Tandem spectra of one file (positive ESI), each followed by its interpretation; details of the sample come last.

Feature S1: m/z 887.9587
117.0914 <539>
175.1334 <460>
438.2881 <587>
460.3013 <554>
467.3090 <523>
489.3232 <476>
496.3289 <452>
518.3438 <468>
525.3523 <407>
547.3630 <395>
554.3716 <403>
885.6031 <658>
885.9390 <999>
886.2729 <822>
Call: Small ions: 117.0914 C6H13O2+. No formula scored well. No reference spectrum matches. RT = 9.1 min

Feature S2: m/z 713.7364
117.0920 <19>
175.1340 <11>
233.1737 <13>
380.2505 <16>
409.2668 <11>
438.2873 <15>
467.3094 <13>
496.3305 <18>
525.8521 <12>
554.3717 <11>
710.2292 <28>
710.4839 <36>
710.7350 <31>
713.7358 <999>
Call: Small ions: 117.0920 C6H13O2+. No formula scored well. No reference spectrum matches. RT = 9.1 min

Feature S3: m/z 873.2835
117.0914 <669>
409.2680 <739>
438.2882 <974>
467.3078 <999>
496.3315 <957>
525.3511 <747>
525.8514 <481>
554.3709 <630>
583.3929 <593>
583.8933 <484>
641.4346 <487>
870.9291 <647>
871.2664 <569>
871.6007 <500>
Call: Small ions: 117.0914 C6H13O2+. No formula scored well. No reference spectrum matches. RT = 9.0 min

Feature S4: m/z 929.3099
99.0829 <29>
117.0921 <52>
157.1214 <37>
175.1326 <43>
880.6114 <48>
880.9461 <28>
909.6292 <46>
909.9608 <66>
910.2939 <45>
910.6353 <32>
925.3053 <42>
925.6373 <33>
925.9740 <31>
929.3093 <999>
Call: Small ions: 117.0921 C6H13O2+. No formula scored well. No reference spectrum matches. RT = 9.0 min

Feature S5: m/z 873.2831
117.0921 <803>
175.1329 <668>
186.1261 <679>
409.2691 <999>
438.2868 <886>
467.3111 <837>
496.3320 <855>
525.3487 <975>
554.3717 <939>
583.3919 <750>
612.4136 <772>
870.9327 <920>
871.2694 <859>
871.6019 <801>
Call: Small ions: 117.0921 C6H13O2+. No formula scored well. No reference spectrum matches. RT = 8.8 min

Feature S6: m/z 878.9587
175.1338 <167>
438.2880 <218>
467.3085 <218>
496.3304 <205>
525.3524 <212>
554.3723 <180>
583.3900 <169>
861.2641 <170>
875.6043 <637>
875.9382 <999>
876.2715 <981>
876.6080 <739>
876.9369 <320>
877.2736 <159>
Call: No formula scored well. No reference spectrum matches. RT = 9.1 min

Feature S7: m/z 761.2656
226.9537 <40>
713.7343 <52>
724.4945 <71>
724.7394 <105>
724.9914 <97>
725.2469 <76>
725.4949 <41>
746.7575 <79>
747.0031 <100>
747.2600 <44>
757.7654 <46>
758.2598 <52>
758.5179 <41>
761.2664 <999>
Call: Precursor loses 2 H2O to 725.2469. No formula scored well. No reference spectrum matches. RT = 9.3 min

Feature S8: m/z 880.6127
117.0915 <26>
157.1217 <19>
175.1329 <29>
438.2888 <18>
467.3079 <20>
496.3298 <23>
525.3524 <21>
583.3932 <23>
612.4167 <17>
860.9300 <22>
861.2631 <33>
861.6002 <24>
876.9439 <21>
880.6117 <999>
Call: Small ions: 117.0915 C6H13O2+. No formula scored well. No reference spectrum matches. RT = 8.9 min

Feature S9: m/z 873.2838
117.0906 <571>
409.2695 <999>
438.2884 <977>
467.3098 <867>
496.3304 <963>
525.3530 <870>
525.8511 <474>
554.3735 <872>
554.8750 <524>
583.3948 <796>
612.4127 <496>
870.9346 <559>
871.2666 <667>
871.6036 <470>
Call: No formula scored well. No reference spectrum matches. RT = 8.9 min

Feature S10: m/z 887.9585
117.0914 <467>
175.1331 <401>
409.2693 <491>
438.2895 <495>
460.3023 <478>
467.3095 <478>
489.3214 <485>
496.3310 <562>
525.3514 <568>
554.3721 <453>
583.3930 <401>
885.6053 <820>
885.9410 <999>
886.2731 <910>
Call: Small ions: 117.0914 C6H13O2+. No formula scored well. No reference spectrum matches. RT = 9.1 min

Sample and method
Instrument: impact HD
Sample metadata: run type: blank
Dataset: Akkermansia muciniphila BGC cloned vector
Tags: Gut microbiome, Akkermansia muciniphila
